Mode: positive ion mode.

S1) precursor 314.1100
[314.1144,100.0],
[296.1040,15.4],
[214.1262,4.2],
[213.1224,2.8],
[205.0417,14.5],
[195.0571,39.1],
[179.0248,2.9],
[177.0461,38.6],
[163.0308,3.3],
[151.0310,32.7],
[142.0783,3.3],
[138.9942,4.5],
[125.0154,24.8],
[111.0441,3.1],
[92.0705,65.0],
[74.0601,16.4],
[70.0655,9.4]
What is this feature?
Low-mass fragments fit 92.0705 C3H10NO2+, 74.0601 C3H8NO+, 70.0655 C4H8N+. Formula: undetermined. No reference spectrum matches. Retention 0.6 min.

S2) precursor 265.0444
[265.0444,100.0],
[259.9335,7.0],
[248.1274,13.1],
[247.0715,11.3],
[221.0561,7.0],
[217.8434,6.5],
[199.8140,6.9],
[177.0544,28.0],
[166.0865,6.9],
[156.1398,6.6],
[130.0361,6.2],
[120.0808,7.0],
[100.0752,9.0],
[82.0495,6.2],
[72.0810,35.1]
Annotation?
Formula: undetermined. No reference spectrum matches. Retention 1.9 min.

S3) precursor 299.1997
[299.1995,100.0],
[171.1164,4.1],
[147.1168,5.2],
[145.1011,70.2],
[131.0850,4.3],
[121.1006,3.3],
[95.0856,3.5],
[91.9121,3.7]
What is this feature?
Ion formula probably C20H27O2+. Retention 5.2 min.
Chance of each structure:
- CC(C)(O)c1ccc2c(c1)CCC1C(C)(C(=O)O)CCCC21C as [M+H-H2O]+, p=0.26
- C=CCc1ccc2c(c1)CCC1C(C)(C(=O)O)CCCC21C as [M+H]+, p=0.04
- C=C(C)c1ccc2c(c1)CCC1C(C)(C(=O)O)CCCC21C as [M+H]+, p=0.04
- none of these, p=0.66
Fragment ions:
- 95.0856 C7H11+
- 121.1006 C9H13+
- 131.0850 C10H11+
- 145.1011 C11H13+
- 147.1168 C11H15+
- 171.1164 C13H15+
- 299.1995 C20H27O2+ (precursor)

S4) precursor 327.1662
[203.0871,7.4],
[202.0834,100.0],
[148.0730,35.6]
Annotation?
Ion formula probably C17H24N2NaO3+. Retention 3.3 min.
Fragment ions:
- 148.0730 C7H11NNaO+
- 202.0834 C10H13NNaO2+

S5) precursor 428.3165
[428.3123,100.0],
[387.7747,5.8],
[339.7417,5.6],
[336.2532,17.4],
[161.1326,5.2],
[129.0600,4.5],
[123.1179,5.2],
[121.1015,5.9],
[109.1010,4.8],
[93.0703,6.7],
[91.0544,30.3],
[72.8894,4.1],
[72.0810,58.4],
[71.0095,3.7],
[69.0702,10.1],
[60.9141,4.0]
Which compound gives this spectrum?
Candidate ion formulas, none certain: C27H42NO3+ 0.52. If right, neutral C27H41NO3, [M+H]+. If C27H42NO3+: assigned ions: 336.2532 C20H34NO3+, 161.1326 C12H17+, 121.1015 C9H13+, 109.1010 C8H13+, 93.0703 C7H9+, 91.0544 C7H7+, 72.0810 C4H10N+, 69.0702 C5H9+. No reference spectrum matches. Retention 4.9 min.

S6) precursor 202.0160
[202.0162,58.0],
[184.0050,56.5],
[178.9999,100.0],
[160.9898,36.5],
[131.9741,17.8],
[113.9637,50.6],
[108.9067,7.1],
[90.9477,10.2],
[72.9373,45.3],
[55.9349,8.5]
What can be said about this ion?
Probably not a sample metabolite as such: iron adduct ion, FeC6H12NO3+. Retention 1.1 min.

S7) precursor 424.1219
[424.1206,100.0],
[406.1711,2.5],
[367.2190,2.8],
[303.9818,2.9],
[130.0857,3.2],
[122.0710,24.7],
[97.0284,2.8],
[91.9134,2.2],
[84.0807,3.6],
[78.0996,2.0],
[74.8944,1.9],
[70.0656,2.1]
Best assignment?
Low-mass fragments fit 122.0710 C6H8N3+, 97.0284 C5H5O2+, 84.0807 C5H10N+, 70.0656 C4H8N+. Candidate ion formulas, none certain: C19H27BrN3O3+ 0.15. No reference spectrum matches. Retention 0.3 min.

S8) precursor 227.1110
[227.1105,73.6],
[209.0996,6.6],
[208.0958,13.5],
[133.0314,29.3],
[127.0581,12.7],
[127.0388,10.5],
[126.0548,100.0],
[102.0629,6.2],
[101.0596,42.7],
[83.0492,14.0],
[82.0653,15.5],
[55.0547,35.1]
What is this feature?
Ion C11H16NO4+, likely [M+H]+ of C11H15NO4; structure open. What was isolated is the M+1 isotope of that ion. Retention 0.7 min.

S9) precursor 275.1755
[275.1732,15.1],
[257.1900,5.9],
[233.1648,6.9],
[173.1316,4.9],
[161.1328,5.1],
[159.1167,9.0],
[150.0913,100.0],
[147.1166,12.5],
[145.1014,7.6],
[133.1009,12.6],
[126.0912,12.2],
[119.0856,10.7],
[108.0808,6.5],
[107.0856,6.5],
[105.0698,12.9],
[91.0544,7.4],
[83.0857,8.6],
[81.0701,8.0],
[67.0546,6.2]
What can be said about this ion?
Ion formula probably C16H23N2O2+. This spectrum alone may not be enough to confirm it. Retention 3.7 min.
Fragment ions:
- 67.0546 C5H7+
- 81.0701 C6H9+
- 83.0857 C6H11+
- 91.0544 C7H7+
- 105.0698 C8H9+
- 107.0856 C8H11+
- 108.0808 C7H10N+
- 119.0856 C9H11+
- 126.0912 C7H12NO+
- 133.1009 C10H13+
- 145.1014 C11H13+
- 147.1166 C11H15+
- 150.0913 C9H12NO+
- 159.1167 C12H15+
- 161.1328 C12H17+
- 173.1316 C13H17+
- 233.1648 C14H21N2O+ (C2H2O lost)
- 275.1732 C16H23N2O2+ (precursor)

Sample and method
Organism: Mus musculus
Mass spectrometer: Q Exactive
Sample metadata: method: C18 reverse phase, positive mode, Q Exactive; treatment: BBS (control); sleep: sleep deprivation; material: stool; strain: C57BL/6N; time: surgery; latitude and longitude as deposited: 42.06 N, 87.67 W; extract: methanol-water (1:1)
Title: ONR Primary - Stool
Repository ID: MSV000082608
